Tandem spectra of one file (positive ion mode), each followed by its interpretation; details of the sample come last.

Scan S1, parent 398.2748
strong (>30%): 131.0703 [C6H11O3+]
medium (5-30%): 99.0082 [C4H3O3+] 101.0601 [C5H9O2+] 103.0757 [C5H11O2+] 117.0912 [C6H13O2+] 149.0233 [C8H5O3+] 157.0496 [C7H9O4+] 175.1331 [C9H19O3+] 207.0651 299.1641 317.1380 317.1747 327.1593 335.1481 345.1694 363.1423 363.1804 381.1465 381.1907
weak (<5%): 161.0960 257.1537 271.1670 285.1493 289.1436 335.1856 345.1328 357.1677 381.2477
Interpretation: Likely formula C18H36O8 ([M+NH4]+, ion C18H40NO8+). Confidence 0.85. Retention 378 s.
Ranked candidates for C18H36O8 [M+NH4]+: CC(O)COC(C)COC(C)COC(C)COC(C)COC(C)C(=O)O (in silico), p=13%; CC(O)COC(C)COC(C)COC(C)C(=O)OC(C)COC(C)CO, p=4%; none of these, p=83%

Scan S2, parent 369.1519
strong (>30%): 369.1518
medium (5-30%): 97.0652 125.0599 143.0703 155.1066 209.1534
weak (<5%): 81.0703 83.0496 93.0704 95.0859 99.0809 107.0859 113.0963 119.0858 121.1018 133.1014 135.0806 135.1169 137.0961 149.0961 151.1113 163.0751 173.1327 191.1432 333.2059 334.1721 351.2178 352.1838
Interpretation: Small ions: 173.1327 C13H17+, 155.1066 C9H15O2+, 149.0961 C10H13O+, 143.0703 C7H11O3+, 137.0961 C9H13O+, 135.1169 C10H15+, 135.0806 C9H11O+, 133.1014 C10H13+, 125.0599 C7H9O2+, 121.1018 C9H13+, 119.0858 C9H11+, 113.0963 C7H13O+, 107.0859 C8H11+, 99.0809 C6H11O+, 97.0652 C6H9O+, 95.0859 C7H11+, 93.0704 C7H9+, 83.0496 C5H7O+, 81.0703 C6H9+. Formula candidates: C16H26NaO8+ 0.30. Retention 388 s.

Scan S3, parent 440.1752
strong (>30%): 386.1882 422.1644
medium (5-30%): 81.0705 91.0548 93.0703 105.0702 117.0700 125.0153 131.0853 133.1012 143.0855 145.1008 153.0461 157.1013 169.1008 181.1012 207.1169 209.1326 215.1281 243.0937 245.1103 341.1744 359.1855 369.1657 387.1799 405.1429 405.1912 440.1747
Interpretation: Small ions: 157.1013 C12H13+, 143.0855 C11H11+, 133.1012 C10H13+, 131.0853 C10H11+, 117.0700 C9H9+, 105.0702 C8H9+, 93.0703 C7H9+, 91.0548 C7H7+, 81.0705 C6H9+. Retention 391 s.

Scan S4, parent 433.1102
strong (>30%): 285.0941 [C11H18NaO7+] 433.1101 [C19H22NaO10+ precursor]
medium (5-30%): 95.0496 [C6H7O+] 149.0232 [C8H5O3+] 179.0314 [C7H8NaO4+] 193.0499 [C10H9O4+] 201.0756 [C9H13O5+] 207.0648 [C11H11O4+] 229.0474 [C11H10NaO4+] 233.0424 [C10H10NaO5+] 237.0755 [C12H13O5+] 415.1652
weak (<5%): 81.0703 [C6H9+] 83.0496 [C5H7O+] 93.0702 [C7H9+] 95.0860 [C7H11+] 97.0653 [C6H9O+] 99.0082 [C4H3O3+] 107.0859 [C8H11+] 109.0652 [C7H9O+] 119.0859 [C9H11+] 131.0853 [C10H11+] 149.0961 [C10H13O+] 157.0492 [C7H9O4+] 159.1169 [C12H15+] 163.1121 [C11H15O+] 369.1694 415.2145
Interpretation: Ion formula probably C19H22NaO10+. Confidence 0.61. Retention 393 s.

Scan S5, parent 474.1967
strong (>30%): 113.0236 [C5H5O3+] 149.0233 [C8H5O3+] 157.0495 [C7H9O4+] 171.0651 [C8H11O4+] 207.0651 [C11H11O4+]
medium (5-30%): 175.0606 [C7H11O5+] 193.0495 [C10H9O4+] 233.1016 [C10H17O6+] 247.1173 [C11H19O6+] 251.0911 [C13H15O5+] 265.1067 [C14H17O5+] 439.1526
weak (<5%): 85.0290 [C4H5O2+] 89.0604 [C4H9O2+] 109.0650 147.0651 [C6H11O4+] 189.0548 189.0765 266.2304 381.1175
Interpretation: Ion formula probably C21H32NO11+. Confidence 0.59. Retention 395 s.

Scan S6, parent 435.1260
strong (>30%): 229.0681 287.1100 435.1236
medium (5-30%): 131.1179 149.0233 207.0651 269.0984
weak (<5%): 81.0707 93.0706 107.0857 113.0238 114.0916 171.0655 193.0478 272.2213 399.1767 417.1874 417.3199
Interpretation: Small ions: 149.0233 C8H5O3+, 131.1179 C6H15N2O+. Commonly read as 149.0233 (phthalate), though other structures fit. Formula candidates: C17H19N6O8+ 0.11. Retention 396 s.

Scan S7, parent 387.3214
strong (>30%): 126.1278 [C8H16N+] 168.1498 284.2581 [C17H34NO2+]
medium (5-30%): 76.0763 [C3H10NO+] 151.1230 [C9H15N2+] 168.1378 [C10H18NO+] 210.1600 227.1867 266.2477 [C17H32NO+] 292.2379 309.2647 327.2753 352.2587
weak (<5%): 83.0861 97.1016 109.1015 [C8H13+] 112.0762 125.0962 142.1228 149.1075 160.1330 169.1337 185.1646 194.1285 250.2160 268.2266 310.2487
Interpretation: Ion formula probably C21H43N2O4+. Confidence 0.89. Retention 405 s.

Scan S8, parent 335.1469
strong (>30%): 179.0679 [C8H12NaO3+] 335.1465 [C16H24NaO6+ precursor]
medium (5-30%): 107.0858 [C8H11+] 119.0854 [C9H11+] 123.0804 [C8H11O+] 145.1010 [C11H13+] 271.1693 289.1794 299.1643 317.1383 317.1749
weak (<5%): 81.0704 [C6H9+] 95.0497 [C6H7O+] 95.0859 [C7H11+] 105.0704 [C8H9+] 109.0652 [C7H9O+] 121.1015 [C9H13+] 133.1015 [C10H13+] 135.0802 [C9H11O+] 157.1010 [C12H13+] 159.1165 [C12H15+] 161.0958 [C11H13O+] 171.1171 [C13H15+] 173.1328 [C13H17+] 203.1067 [C13H15O2+] 229.1227 [C15H17O2+] 243.1382 [C16H19O2+] 257.1532
Interpretation: Ion formula probably C16H24NaO6+. This ion alone may not settle the call. Confidence 0.55. Retention 406 s.

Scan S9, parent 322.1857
strong (>30%): 157.0496 [C7H9O4+]
medium (5-30%): 129.0182 [C5H5O4+] 133.0497 [C5H9O4+] 203.0912 [C9H15O5+]
weak (<5%): 84.0813 105.0185 139.0757 277.1289 287.1637 304.1587 304.1935 305.1379 305.1747
Interpretation: Likely formula C14H24O7 ([M+NH4]+, ion C14H28NO7+). Confidence 0.90. Retention 407 s.

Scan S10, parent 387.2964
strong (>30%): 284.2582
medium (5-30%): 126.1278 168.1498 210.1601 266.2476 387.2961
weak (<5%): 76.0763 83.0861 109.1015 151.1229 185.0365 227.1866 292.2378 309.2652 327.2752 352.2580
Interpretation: Small ions: 168.1498 C9H18N3+, 126.1278 C8H16N+. Formula candidates: C19H39N4O4+ 0.48. Retention 409 s.

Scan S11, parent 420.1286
strong (>30%): 149.0234 [C8H5O3+] 193.0496 [C10H9O4+]
medium (5-30%): 89.0602 [C4H9O2+] 107.0706 [C4H11O3+] 237.0756 [C12H13O5+]
Interpretation: [M+NH4]+ of C20H18O9; a weak lead is O=C(O)c1ccccc1C(=O)OCCOCCOC(=O)c1ccccc1C(=O)O or something close to it. Confidence 0.52. Retention 410 s.
Ranked candidates for C20H18O9 [M+NH4]+: O=C(O)c1ccccc1C(=O)OCCOCCOC(=O)c1ccccc1C(=O)O, p=21%; O=C(O)c1ccc(C(=O)OCCOC(=O)c2ccc(C(=O)OCCO)cc2)cc1, p=18%; O=C(O)c1ccccc1C(=O)OC(=O)c1ccccc1C(=O)OCCOCCO, p=7%; none of these, p=54%

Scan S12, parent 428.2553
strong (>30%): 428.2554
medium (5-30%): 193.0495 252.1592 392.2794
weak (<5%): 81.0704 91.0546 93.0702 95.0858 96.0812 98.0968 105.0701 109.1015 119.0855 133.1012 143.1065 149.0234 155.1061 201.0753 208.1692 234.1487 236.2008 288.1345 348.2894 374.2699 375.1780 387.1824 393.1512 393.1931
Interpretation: Precursor loses HCl to 392.2794, HPO3 to 348.2894. Small ions: 143.1065 C8H15O2+, 119.0855 C9H11+, 109.1015 C8H13+, 98.0968 C6H12N+, 96.0812 C6H10N+, 95.0858 C7H11+, 93.0702 C7H9+, 91.0546 C7H7+, 81.0704 C6H9+. Retention 414 s.

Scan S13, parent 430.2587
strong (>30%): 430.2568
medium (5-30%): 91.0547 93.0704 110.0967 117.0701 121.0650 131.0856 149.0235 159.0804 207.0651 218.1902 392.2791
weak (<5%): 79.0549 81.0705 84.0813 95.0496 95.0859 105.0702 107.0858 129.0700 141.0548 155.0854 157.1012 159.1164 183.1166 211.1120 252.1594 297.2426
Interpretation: Formula candidates: C25H36NO5+ 0.89. Under C25H36NO5+: fragment formulas: 252.1594 C14H22NO3+, 218.1902 C15H24N+, 211.1120 C15H15O+, 207.0651 C11H11O4+, 183.1166 C14H15+, 159.1164 C12H15+, 159.0804 C11H11O+, 157.1012 C12H13+, 155.0854 C12H11+, 149.0235 C8H5O3+, 141.0548 C7H9O3+, 131.0856 C10H11+, 129.0700 C10H9+, 121.0650 C8H9O+, 117.0701 C9H9+, 110.0967 C7H12N+, 107.0858 C8H11+, 105.0702 C8H9+, 95.0859 C7H11+, 95.0496 C6H7O+, 93.0704 C7H9+, 91.0547 C7H7+, 84.0813 C5H10N+, 81.0705 C6H9+, 79.0549 C6H7+. Retention 416 s.

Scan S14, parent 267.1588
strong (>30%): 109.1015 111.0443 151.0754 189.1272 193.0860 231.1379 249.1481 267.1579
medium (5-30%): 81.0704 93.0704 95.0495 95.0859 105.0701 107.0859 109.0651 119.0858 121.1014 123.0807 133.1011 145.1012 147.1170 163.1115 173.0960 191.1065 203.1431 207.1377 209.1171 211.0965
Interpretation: Precursor loses H2O to 249.1481, 2 H2O to 231.1379, C2H4O2 to 207.1377, C6H10O4 to 121.1014. Small ions: 147.1170 C11H15+, 145.1012 C11H13+, 133.1011 C10H13+, 123.0807 C8H11O+, 121.1014 C9H13+, 119.0858 C9H11+, 111.0443 C6H7O2+, 109.1015 C8H13+, 109.0651 C7H9O+, 107.0859 C8H11+, 105.0701 C8H9+, 95.0859 C7H11+, 95.0495 C6H7O+, 93.0704 C7H9+, 81.0704 C6H9+. Retention 417 s.

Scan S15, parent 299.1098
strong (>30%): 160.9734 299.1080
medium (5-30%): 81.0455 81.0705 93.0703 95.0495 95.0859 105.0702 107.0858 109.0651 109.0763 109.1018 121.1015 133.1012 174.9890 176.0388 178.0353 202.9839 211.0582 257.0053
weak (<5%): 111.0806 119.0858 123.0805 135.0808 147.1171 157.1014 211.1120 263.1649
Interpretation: Small ions: 157.1014 C12H13+, 147.1171 C11H15+, 135.0808 C9H11O+, 133.1012 C10H13+, 123.0805 C8H11O+, 121.1015 C9H13+, 119.0858 C9H11+, 111.0806 C7H11O+, 109.1018 C8H13+, 109.0763 C6H9N2+, 109.0651 C7H9O+, 107.0858 C8H11+, 105.0702 C8H9+, 95.0859 C7H11+, 95.0495 C6H7O+, 93.0703 C7H9+, 81.0705 C6H9+. Retention 425 s.

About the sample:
Source given for the study: environmental samples
Acquired on: Q Exactive
Study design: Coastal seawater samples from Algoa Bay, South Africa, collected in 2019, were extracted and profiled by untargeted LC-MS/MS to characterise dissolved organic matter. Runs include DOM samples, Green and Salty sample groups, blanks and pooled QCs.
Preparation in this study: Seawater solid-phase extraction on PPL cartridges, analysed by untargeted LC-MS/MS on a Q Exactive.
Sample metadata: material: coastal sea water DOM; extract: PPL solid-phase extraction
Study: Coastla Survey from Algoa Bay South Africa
